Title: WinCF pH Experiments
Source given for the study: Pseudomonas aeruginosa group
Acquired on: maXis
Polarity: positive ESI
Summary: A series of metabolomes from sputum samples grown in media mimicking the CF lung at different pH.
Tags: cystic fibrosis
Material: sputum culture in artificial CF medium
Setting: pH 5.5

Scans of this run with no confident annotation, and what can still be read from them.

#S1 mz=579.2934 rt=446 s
LARGE: [301.1413]
MEDIUM: [302.1459]
SMALL: [118.9075 135.1306 183.1205 245.0711 245.1010 [C11H17O6+] 301.0060 341.3031 516.3392]
Ion formula probably C32H44NaO8+. This scan alone may not settle the call. Estimated probability 0.81.

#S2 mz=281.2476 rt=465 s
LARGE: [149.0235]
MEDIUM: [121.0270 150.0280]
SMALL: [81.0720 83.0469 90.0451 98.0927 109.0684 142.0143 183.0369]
Ion formula probably C18H33O2+. Much of the strong signal is not assigned to this ion.

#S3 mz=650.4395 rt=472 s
LARGE: [184.0751 [C12H10NO+] 350.2664]
MEDIUM: [297.2446 [C21H31N+•] 304.2619 [C20H34NO+] 321.2388 327.2261 349.2237 351.2677]
SMALL: [335.2212 [C20H31O4+] 349.1839]
Likely the lipid PC 25:1;O (C33H64NO9P, [M+H]+). Estimated probability 0.74.

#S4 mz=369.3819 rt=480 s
LARGE: [324.3244 [C21H42NO+ (C2H7N lost)]]
MEDIUM: [325.3270]
SMALL: [81.0695 [C6H9+] 95.0839 106.0869 109.0951 153.0584 161.1387 180.0981 369.3812 [precursor]]
Ion formula probably C23H49N2O+. This scan alone may not settle the call. Estimated probability 0.86.
Ranked candidates for C23H48N2O [M+H]+: Stearamidopropyl dimethylamine, CCCCCCCCCCCCCCCCCC(=O)NCCCN(C)C: 25%; N-[3-(dimethylamino)propyl]-16-methylheptadecanamide, CC(C)CCCCCCCCCCCCCCC(=O)NCCCN(C)C: 9%; N-[1-(dimethylamino)propan-2-yl]octadecanamide, CCCCCCCCCCCCCCCCCC(=O)NC(C)CN(C)C: 6%; none of these: 60%

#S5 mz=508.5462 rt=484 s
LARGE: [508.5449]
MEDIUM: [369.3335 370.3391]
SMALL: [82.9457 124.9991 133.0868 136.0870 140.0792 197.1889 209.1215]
Ion formula probably C34H70NO+. This scan alone may not settle the call. Much of the strong signal is not assigned to this ion.

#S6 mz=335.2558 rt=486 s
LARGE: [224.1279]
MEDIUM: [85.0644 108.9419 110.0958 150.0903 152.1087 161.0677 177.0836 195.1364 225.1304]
Ion formula probably C21H35O3+. This scan alone may not settle the call. Much of the strong signal is not assigned to this ion.

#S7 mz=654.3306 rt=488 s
LARGE: [267.1214 [C14H19O5+] 323.1867 [C18H27O5+] 581.2426 [C29H43O8P2+ (C4H11N lost)] 582.2410 [C28H42NO8P2+ (C5H12 lost)] 637.3003]
MEDIUM: [286.3141 301.1434 [C18H21O4+] 471.2377 525.1787 [C25H35O8P2+] 638.3090 [C33H52O8P2+•]]
Ion formula probably C33H54NO8P2+. This spectrum alone may not be enough to confirm it. Estimated probability 0.55.

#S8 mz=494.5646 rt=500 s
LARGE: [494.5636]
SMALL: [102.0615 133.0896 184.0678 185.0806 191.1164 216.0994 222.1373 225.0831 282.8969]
Ion formula probably C34H72N+. This scan alone may not settle the call.

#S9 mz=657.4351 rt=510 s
LARGE: [267.1225 [C14H19O5+] 323.1844 [C18H27O5+]]
MEDIUM: [324.1875 415.1750 [C23H27O7+] 416.1752 471.2357 [C27H35O7+] 527.2997 [C31H43O7+] 581.2435 582.2467 638.3065]
C39H61O8+; most likely C39H60O8 as [M+H]+. No structure assigned. Estimated probability 0.75.
Ranked candidates for C39H60O8 [M+H]+: CC(C)(C)c1cc(CCC(=O)OCC(CO)(CO)COC(=O)CCc2cc(C(C)(C)C)c(O)c(C(C)(C)C)c2)cc(C(C)(C)C)c1O: 16%; none of these: 84%

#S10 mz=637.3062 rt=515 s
LARGE: [581.2399]
MEDIUM: [147.1123 337.0237 393.0851 525.1801 526.1818 582.2440 583.2476 637.2997]
SMALL: [525.2621]
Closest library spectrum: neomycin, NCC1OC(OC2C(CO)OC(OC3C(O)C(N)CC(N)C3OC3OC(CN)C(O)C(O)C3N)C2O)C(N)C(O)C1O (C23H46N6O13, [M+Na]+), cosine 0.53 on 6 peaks; too weak to name it. No confident formula. Fragments with one fitting formula: 147.1123 C6H15N2O2+.

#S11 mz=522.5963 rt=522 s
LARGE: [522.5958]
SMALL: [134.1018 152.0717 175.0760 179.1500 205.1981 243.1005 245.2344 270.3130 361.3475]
Ion formula probably C36H76N+.

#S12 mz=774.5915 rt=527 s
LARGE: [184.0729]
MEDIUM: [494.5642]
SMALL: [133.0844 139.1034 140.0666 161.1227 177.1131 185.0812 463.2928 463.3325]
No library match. No confident formula.

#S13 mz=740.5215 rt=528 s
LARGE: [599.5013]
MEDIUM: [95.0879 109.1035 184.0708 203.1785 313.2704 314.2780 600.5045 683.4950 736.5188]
Composition C41H75NO8P+; not identified further. This scan alone may not settle the call.

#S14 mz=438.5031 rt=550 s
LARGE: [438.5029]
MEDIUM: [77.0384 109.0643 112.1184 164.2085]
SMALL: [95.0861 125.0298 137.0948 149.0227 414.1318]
Ion formula probably C30H64N+. This scan alone may not settle the call. Much of the strong signal is not assigned to this ion.

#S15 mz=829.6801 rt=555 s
LARGE: [184.0727 [C5H15NO4P+]]
MEDIUM: [185.0766]
SMALL: [104.1057 135.1164 [C10H15+] 305.9797 321.2381 646.4844 689.6390 769.4794 829.6855 [precursor]]
Ion formula probably C47H94N2O7P+. Estimated probability 0.78.

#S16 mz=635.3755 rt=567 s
LARGE: [251.0910 [C13H15O5+] 635.3746 [precursor]]
MEDIUM: [211.0973 [C11H15O4+] 223.1003 253.0941 271.1142 [C11H20NaO6+] 520.2800 523.2526 [C25H40NaO10+] 575.3557 [C31H52NaO8+ (C2H4O2 lost)] 632.4107]
Ion formula probably C33H56NaO10+. This scan alone may not settle the call. Estimated probability 0.71.

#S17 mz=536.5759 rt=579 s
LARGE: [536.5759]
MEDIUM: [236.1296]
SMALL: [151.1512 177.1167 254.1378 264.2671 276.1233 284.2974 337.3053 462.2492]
Ion formula probably C36H74NO+. This scan alone may not settle the call.

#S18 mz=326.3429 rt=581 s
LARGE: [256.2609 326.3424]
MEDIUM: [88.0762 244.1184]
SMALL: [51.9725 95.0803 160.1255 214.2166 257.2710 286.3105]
Composition C21H44NO+; not identified further. This scan alone may not settle the call.

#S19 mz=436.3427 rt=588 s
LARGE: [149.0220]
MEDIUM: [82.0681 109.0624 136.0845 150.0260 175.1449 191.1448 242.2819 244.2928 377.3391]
Ion formula probably C26H46NO4+. Much of the strong signal is not assigned to this ion.

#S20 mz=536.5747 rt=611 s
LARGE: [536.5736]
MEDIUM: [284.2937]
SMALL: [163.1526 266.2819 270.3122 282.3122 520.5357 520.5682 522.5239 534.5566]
Ion formula probably C36H74NO+. This scan alone may not settle the call.

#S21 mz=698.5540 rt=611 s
LARGE: [253.0693 [C12H13O6+]]
MEDIUM: [181.0497 [C9H9O4+] 184.0733 [C9H12O4+•] 209.0799 [C11H13O4+] 225.0691 254.0734 309.1309 [C16H21O6+] 327.1430 [C16H23O7+]]
SMALL: [191.0686 235.0583 [C12H11O5+]]
Ion formula probably C40H76NO8+. This scan alone may not settle the call. Estimated probability 0.73.

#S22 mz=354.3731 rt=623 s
LARGE: [284.2940 [C18H38NO+ (C5H10 lost)] 354.3727 [precursor]]
SMALL: [109.1037 116.1061 [C6H14NO+] 138.1115 144.1371 [C8H18NO+] 148.0903 213.1472 214.1438 285.2957]
[M+H]+ of C23H47NO; probably amylamine-C18:0, CCCCCCCCCCCCCCCCCC(=O)NCCCCC or a near isomer. Estimated probability 0.74.
Ranked candidates for C23H47NO [M+H]+: amylamine-C18:0, CCCCCCCCCCCCCCCCCC(=O)NCCCCC: 7%; N-(3-methylbutyl)octadecanamide, CCCCCCCCCCCCCCCCCC(=O)NCCC(C)C: 6%; N-undecyldodecanamide, CCCCCCCCCCCNC(=O)CCCCCCCCCCC: 4%; none of these: 83%

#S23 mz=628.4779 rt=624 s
LARGE: [225.0754 [C11H13O5+]]
MEDIUM: [264.2688 [C18H34N+] 299.1532 [C18H21NO3+•] 432.2628]
SMALL: [107.0854 [C8H11+] 133.0634 137.0948 [C9H13O+] 179.1368 625.4490 625.5533]
Ion formula probably C35H66NO8+. Estimated probability 0.57.
Ranked candidates for C35H62O8 [M+NH4]+: CCCCCCCCCCC(O)C1CCC(C(O)CCC(O)C2CCC(CCCCCC(O)CC3=CC(C)OC3=O)O2)O1: 13%; none of these: 87%

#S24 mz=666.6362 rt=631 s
LARGE: [264.2678 [C18H34N+]]
MEDIUM: [252.2656 265.2714 282.2773 [C18H36NO+] 290.1371 308.1496]
SMALL: [225.0743 384.3828 [C24H50NO2+] 630.6194 [C42H80NO2+ (2 H2O lost)] 649.6257]
C42H84NO4+; most likely C42H83NO4 as [M+H]+. No structure assigned. Estimated probability 0.74.

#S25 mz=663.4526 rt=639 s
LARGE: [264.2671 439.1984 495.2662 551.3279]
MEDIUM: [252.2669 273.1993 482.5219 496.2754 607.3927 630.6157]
Composition C42H64O4P+; not identified further. Much of the strong signal is not assigned to this ion.

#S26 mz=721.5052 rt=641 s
LARGE: [184.0720 [C5H15NO4P+] 551.3298 [C34H48O4P+]]
MEDIUM: [320.1485 607.3912 [C38H56O4P+] 608.3938 663.4512 [C42H64O4P+ (C2H6N2 lost)] 664.4502 [C41H63NO4P+ (C3H7N lost)] 685.4318]
SMALL: [185.0746 495.2615]
Ion formula probably C44H70N2O4P+. This ion alone may not settle the call. Estimated probability 0.76.

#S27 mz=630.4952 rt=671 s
LARGE: [241.0706 [C11H13O6+]]
MEDIUM: [179.0714 195.0662 [C10H11O4+] 197.0791 221.0441 [C11H9O5+] 223.0595 [C11H11O5+] 239.0574 242.0745 295.1188 [C15H19O6+] 297.1360]
Ion formula probably C35H68NO8+. Estimated probability 0.64.

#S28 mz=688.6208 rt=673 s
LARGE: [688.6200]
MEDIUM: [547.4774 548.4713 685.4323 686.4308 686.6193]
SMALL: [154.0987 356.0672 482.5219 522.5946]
Composition C42H83NNaO4+; not identified further. This ion alone may not settle the call.

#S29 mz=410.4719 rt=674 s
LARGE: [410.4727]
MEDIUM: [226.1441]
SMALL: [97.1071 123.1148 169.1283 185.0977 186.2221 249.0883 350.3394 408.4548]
Ion formula probably C28H60N+. Much of the strong signal is not assigned to this ion.

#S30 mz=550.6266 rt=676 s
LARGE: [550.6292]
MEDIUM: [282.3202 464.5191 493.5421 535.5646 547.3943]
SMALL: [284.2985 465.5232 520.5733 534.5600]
Ion formula probably C38H80N+.
